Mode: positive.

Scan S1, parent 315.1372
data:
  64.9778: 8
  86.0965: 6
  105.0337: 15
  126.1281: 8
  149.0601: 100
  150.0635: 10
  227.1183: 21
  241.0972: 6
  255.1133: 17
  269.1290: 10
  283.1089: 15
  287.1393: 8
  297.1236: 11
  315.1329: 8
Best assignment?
Likely formula C17H18N2O4 ([M+H]+, ion C17H19N2O4+). Confidence 0.76. Retention time: 3.7 min.
Assigned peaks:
m/z 315.1329 C17H19N2O4+ (precursor)
m/z 297.1236 C17H17N2O3+ (H2O lost)
m/z 287.1393 C16H19N2O3+ (CO lost)
m/z 283.1089 C16H15N2O3+ (CH4O lost)
m/z 269.1290 C16H17N2O2+ (CH2O2 lost)
m/z 255.1133 C15H15N2O2+ (C2H4O2 lost)
m/z 241.0972 C14H13N2O2+ (C3H6O2 lost)
m/z 227.1183 C14H15N2O+ (C3H4O3 lost)
m/z 149.0601 C9H9O2+
m/z 105.0337 C7H5O+
m/z 86.0965 C5H12N+

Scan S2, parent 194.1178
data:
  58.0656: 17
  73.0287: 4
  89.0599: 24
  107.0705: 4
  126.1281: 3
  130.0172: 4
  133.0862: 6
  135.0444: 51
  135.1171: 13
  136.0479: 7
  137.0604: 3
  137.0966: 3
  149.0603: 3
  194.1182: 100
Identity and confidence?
Best ion formula, uncertain: C11H16NO2+. Confidence 0.66. Retention time: 3.4 min.
Assigned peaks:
m/z 194.1182 C11H16NO2+ (precursor)
m/z 149.0603 C9H9O2+ (C2H7N lost)
m/z 137.0966 C9H13O+ (C2H3NO lost)
m/z 137.0604 C8H9O2+ (C3H7N lost)
m/z 135.1171 C10H15+ (CHNO2 lost)
m/z 135.0444 C8H7O2+ (C3H9N lost)
m/z 73.0287 C3H5O2+
m/z 58.0656 C3H8N+
Candidates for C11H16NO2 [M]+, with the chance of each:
0.39 (3-carboxyphenyl)methyl-trimethylazanium, C[N+](C)(C)Cc1cccc(C(=O)O)c1
0.05 (4-carboxyphenyl)methyl-trimethylazanium, C[N+](C)(C)Cc1ccc(C(=O)O)cc1
0.56 not listed

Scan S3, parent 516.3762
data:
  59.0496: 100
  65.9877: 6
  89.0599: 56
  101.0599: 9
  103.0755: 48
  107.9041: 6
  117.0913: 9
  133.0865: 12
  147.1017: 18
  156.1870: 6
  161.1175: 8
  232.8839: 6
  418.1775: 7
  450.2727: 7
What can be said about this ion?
Small ions: 161.1175 C8H17O3+, 147.1017 C7H15O3+, 133.0865 C6H13O3+, 117.0913 C6H13O2+, 103.0755 C5H11O2+, 101.0599 C5H9O2+, 89.0599 C4H9O2+, 59.0496 C3H7O+. Retention time: 3.5 min.

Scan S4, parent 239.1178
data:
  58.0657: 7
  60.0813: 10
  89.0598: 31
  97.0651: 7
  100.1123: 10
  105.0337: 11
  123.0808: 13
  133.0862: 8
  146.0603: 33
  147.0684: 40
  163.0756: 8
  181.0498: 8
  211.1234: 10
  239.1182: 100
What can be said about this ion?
Probably not a sample metabolite as such: calcium adduct ion, CaC9H19N4O+. Confidence 0.51. Retention time: 3.3 min.

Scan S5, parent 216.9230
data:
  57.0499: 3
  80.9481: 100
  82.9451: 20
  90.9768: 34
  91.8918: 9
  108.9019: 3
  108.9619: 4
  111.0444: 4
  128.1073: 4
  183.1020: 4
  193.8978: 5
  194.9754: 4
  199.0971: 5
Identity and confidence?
Probably not a sample metabolite as such: salt cluster ion, C2O2ClF3Na3+. Confidence 0.97. Retention time: 3.7 min.

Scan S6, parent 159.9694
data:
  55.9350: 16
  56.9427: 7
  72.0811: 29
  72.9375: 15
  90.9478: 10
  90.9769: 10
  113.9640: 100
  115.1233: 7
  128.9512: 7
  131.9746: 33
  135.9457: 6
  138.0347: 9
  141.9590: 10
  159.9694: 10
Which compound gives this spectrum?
Reads as inorganic or metal-containing ion. Confidence 0.80. Retention time: 3.0 min.

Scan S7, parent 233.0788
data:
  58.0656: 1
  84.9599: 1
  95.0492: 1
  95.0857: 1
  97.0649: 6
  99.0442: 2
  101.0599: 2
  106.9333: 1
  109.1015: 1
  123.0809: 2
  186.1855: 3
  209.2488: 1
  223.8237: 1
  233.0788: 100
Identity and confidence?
Likely formula C11H14O4 ([M+Na]+, ion C11H14NaO4+). This scan alone may not settle the call. Confidence 0.85. Retention time: 3.2 min.
Assigned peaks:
m/z 233.0788 C11H14NaO4+ (precursor)
m/z 123.0809 C8H11O+
m/z 109.1015 C8H13+
m/z 101.0599 C5H9O2+
m/z 99.0442 C5H7O2+
m/z 97.0649 C6H9O+
m/z 95.0857 C7H11+
m/z 95.0492 C6H7O+

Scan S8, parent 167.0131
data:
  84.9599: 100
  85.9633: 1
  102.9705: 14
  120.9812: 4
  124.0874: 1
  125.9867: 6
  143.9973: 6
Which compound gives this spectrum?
Reads as inorganic or metal-containing ion. Confidence 0.80. Retention time: 2.9 min.

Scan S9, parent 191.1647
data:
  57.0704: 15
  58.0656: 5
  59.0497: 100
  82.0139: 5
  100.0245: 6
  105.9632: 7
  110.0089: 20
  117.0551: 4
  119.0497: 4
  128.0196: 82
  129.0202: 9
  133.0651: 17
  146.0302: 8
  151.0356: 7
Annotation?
Likely formula C10H22O3 ([M+H]+, ion C10H23O3+). Much of the strong signal is not assigned to this ion. Retention time: 3.7 min.

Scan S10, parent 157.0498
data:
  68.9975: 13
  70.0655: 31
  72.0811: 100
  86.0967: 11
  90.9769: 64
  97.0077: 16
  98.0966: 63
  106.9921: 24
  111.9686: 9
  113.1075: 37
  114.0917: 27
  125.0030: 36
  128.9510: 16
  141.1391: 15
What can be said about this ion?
No confident match or formula. Retention time: 3.7 min.

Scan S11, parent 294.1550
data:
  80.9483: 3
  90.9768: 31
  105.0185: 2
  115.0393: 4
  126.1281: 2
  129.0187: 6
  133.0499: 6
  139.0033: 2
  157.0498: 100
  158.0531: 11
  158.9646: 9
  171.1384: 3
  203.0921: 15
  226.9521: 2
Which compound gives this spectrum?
Likely Triethyl citrate, CCOC(=O)CC(O)(CC(=O)OCC)C(=O)OCC (C12H20O7, [M+NH4]+). Likely class: Carboxylic acids and derivatives. Confidence 0.89. Retention time: 3.7 min.
Assigned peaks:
m/z 203.0921 C9H15O5+ (C3H9NO2 lost)
m/z 157.0498 C7H9O4+
m/z 133.0499 C5H9O4+
m/z 129.0187 C5H5O4+
Candidates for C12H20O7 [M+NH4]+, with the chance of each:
0.89 Triethyl citrate, CCOC(=O)CC(O)(CC(=O)OCC)C(=O)OCC
0.11 not listed

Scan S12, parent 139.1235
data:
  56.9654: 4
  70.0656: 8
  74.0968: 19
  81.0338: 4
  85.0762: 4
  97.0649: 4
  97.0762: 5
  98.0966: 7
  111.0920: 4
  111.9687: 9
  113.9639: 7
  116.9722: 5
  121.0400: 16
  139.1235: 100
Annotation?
Best ion formula, uncertain: C8H15N2+. This spectrum alone may not be enough to confirm it. Retention time: 3.3 min.

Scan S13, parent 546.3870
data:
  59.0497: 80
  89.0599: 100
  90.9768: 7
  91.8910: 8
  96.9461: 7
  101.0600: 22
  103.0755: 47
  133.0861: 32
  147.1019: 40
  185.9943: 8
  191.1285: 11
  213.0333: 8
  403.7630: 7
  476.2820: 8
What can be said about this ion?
Best ion formula, uncertain: C25H56NO11+. Confidence 0.61. Retention time: 3.3 min.
Assigned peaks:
m/z 191.1285 C9H19O4+
m/z 147.1019 C7H15O3+
m/z 133.0861 C6H13O3+
m/z 103.0755 C5H11O2+
m/z 101.0600 C5H9O2+
m/z 89.0599 C4H9O2+
m/z 59.0497 C3H7O+
Candidates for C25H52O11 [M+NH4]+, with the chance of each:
0.24 CCCCOCCOCCOCCOCCOCCOCCOCCOCCOCCOCCOC
0.76 not listed

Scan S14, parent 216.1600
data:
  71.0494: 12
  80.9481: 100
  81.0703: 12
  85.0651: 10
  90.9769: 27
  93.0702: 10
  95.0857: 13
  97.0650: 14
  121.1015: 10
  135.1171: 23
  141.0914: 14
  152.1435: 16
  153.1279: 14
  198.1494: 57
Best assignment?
Composition C11H22NO3+; not identified further. Confidence 1.00. Retention time: 3.2 min.
Assigned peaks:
m/z 198.1494 C11H20NO2+ (H2O lost)
m/z 153.1279 C10H17O+ (CH5NO2 lost)
m/z 152.1435 C10H18N+ (CH2O2 + H2O lost)
m/z 141.0914 C8H13O2+ (C3H9NO lost)
m/z 135.1171 C10H15+ (CH7NO3 lost)
m/z 121.1015 C9H13+ (C2H9NO3 lost)
m/z 97.0650 C6H9O+
m/z 95.0857 C7H11+
m/z 93.0702 C7H9+
m/z 85.0651 C5H9O+
m/z 81.0703 C6H9+
m/z 71.0494 C4H7O+

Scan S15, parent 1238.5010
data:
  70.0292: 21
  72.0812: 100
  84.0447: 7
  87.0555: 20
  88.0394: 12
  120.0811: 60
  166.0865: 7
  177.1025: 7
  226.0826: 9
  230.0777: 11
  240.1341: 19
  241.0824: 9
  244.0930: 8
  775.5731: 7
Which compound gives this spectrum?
Small ions: 120.0811 C8H10N+, 88.0394 C3H6NO2+, 87.0555 C3H7N2O+, 84.0447 C4H6NO+, 72.0812 C4H10N+, 70.0292 C3H4NO+. Retention time: 3.2 min.

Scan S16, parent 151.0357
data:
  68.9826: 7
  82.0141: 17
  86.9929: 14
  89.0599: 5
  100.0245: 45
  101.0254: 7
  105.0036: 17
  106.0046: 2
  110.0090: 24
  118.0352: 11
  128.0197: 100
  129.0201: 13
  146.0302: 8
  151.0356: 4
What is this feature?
Probably not a sample metabolite as such: magnesium adduct ion, MgC5H7N2O2+. Confidence 0.79. Retention time: 3.4 min.

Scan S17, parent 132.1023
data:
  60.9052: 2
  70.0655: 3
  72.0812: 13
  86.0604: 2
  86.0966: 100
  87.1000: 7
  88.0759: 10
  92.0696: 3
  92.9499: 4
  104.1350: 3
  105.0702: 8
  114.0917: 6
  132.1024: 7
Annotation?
Tentatively Leucine, CC(C)CC(N)C(=O)O or a related isomer (C6H13NO2, [M+H]+). Likely class: Carboxylic acids and derivatives. Confidence 0.68. Retention time: 3.7 min.
Assigned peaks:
m/z 132.1024 C6H14NO2+ (precursor)
m/z 114.0917 C6H12NO+ (H2O lost)
m/z 88.0759 C4H10NO+ (C2H4O lost)
m/z 86.0966 C5H12N+ (CH2O2 lost)
m/z 72.0812 C4H10N+ (C2H4O2 lost)
Candidates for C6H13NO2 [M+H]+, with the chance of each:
0.68 Leucine, CC(C)CC(N)C(=O)O
0.05 Isoleucine, CCC(C)C(N)C(=O)O
0.27 not listed

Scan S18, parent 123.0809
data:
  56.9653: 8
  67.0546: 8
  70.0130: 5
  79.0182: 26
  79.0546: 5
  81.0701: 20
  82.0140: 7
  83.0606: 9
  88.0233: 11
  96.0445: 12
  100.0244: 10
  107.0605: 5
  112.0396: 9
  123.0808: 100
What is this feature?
Likely formula C8H10O ([M+H]+, ion C8H11O+). Retention time: 3.2 min.

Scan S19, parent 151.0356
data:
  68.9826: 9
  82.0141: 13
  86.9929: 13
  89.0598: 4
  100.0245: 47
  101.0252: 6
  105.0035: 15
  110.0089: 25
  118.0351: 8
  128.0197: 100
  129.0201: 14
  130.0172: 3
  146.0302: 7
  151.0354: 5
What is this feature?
Probably not a sample metabolite as such: magnesium adduct ion, MgC5H7N2O2+. Confidence 0.79. Retention time: 3.0 min.

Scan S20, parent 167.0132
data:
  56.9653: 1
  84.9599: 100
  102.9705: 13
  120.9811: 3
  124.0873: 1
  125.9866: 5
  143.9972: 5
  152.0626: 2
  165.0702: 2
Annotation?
Reads as inorganic or metal-containing ion. Confidence 0.80. Retention time: 3.4 min.

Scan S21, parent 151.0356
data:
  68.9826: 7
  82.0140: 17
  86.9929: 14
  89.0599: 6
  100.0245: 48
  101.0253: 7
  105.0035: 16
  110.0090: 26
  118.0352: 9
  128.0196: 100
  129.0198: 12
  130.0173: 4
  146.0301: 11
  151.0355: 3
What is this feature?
Probably not a sample metabolite as such: magnesium adduct ion, MgC5H7N2O2+. Confidence 0.79. Retention time: 3.7 min.

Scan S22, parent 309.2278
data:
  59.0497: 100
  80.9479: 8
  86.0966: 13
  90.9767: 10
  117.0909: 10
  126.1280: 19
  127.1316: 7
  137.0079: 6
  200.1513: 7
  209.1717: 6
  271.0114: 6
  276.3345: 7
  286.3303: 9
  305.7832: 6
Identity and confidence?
Small ions: 126.1280 C8H16N+, 117.0909 C6H13O2+, 86.0966 C5H12N+, 59.0497 C3H7O+. Retention time: 3.1 min.

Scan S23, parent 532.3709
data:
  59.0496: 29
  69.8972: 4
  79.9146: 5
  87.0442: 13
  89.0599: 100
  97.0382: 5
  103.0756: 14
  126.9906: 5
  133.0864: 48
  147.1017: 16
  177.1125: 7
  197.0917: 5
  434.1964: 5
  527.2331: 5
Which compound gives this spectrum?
Likely formula C24H50O11 ([M+NH4]+, ion C24H54NO11+). Likely class: Organooxygen compounds. Confidence 0.88. Retention time: 3.2 min.
Assigned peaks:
m/z 177.1125 C8H17O4+
m/z 147.1017 C7H15O3+
m/z 133.0864 C6H13O3+
m/z 103.0756 C5H11O2+
m/z 89.0599 C4H9O2+
m/z 87.0442 C4H7O2+
m/z 59.0496 C3H7O+
Candidates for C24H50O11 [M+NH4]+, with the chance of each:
0.17 COCCOCCOCCOCCOCCOCCOCCOCCOCCOCCOC(C)C
0.83 not listed

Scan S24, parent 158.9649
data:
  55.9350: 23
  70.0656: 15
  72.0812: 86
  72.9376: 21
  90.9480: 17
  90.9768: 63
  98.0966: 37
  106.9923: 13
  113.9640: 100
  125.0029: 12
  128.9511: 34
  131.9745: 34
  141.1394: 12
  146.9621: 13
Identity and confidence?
Reads as inorganic or metal-containing ion. Confidence 0.80. Retention time: 3.3 min.

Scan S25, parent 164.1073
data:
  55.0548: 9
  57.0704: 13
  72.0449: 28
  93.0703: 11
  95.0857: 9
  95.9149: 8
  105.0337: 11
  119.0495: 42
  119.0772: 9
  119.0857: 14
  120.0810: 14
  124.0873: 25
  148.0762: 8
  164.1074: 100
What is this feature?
[M+H]+ of C10H13NO; best candidate, uncertain: N-ethyl-m-toluamide, CCNC(=O)c1cccc(C)c1. Confidence 0.52. Retention time: 3.2 min.
Assigned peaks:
m/z 164.1074 C10H14NO+ (precursor)
m/z 148.0762 C9H10NO+ (CH4 lost)
m/z 120.0810 C8H10N+ (C2H4O lost)
m/z 119.0857 C9H11+ (CH3NO lost)
m/z 119.0495 C8H7O+ (C2H7N lost)
m/z 105.0337 C7H5O+ (C3H9N lost)
m/z 95.0857 C7H11+ (C3H3NO lost)
m/z 93.0703 C7H9+ (C3H5NO lost)
m/z 72.0449 C3H6NO+ (C7H8 lost)
m/z 57.0704 C4H9+
m/z 55.0548 C4H7+
Candidates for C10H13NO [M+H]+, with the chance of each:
0.52 N-ethyl-m-toluamide, CCNC(=O)c1cccc(C)c1
0.15 n,n,3-trimethylbenzamide, Cc1cccc(C(=O)N(C)C)c1
0.05 N-ethyl-4-methylbenzamide, CCNC(=O)c1ccc(C)cc1
0.28 not listed

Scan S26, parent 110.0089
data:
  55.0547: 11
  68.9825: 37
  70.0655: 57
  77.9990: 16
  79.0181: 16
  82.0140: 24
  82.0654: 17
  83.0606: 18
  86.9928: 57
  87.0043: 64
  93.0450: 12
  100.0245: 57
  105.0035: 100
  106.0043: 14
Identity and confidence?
Probably not a sample metabolite as such: magnesium adduct ion, MgC3H4NO2+. Confidence 0.78. Retention time: 3.7 min.

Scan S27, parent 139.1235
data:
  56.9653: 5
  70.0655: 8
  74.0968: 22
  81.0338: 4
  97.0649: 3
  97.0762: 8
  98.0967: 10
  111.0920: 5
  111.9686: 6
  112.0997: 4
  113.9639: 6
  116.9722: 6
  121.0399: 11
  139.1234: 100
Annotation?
Best ion formula, uncertain: C8H15N2+. This spectrum alone may not be enough to confirm it. Confidence 0.73. Retention time: 3.6 min.
Assigned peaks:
m/z 139.1234 C8H15N2+ (precursor)
m/z 111.0920 C6H11N2+ (C2H4 lost)
m/z 98.0967 C6H12N+ (C2H3N lost)
m/z 97.0762 C5H9N2+ (C3H6 lost)
m/z 74.0968 C4H12N+ (C4H3N lost)
m/z 70.0655 C4H8N+ (C4H7N lost)

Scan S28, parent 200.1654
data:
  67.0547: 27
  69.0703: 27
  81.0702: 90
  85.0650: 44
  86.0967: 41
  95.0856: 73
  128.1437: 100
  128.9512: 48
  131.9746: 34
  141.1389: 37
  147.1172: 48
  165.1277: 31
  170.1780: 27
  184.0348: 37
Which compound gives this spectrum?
Best ion formula, uncertain: C11H22NO2+. This scan alone may not settle the call. Confidence 0.88. Retention time: 3.4 min.
Assigned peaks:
m/z 165.1277 C11H17O+ (H2O + NH3 lost)
m/z 147.1172 C11H15+ (2 H2O + NH3 lost)
m/z 95.0856 C7H11+
m/z 85.0650 C5H9O+
m/z 81.0702 C6H9+
m/z 69.0703 C5H9+
m/z 67.0547 C5H7+

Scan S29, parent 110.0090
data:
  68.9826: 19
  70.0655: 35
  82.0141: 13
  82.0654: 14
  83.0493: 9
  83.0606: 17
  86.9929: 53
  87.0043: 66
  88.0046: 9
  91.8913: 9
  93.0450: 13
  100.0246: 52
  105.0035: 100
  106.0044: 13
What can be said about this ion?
Probably not a sample metabolite as such: magnesium adduct ion, MgC3H4NO2+. Confidence 0.78. Retention time: 3.3 min.

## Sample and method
Sample origin: Homo sapiens
MS platform: Q Exactive
Sample metadata: material: serum
Title: U19 T1000 Serum Untargeted Metabolomics
Keywords: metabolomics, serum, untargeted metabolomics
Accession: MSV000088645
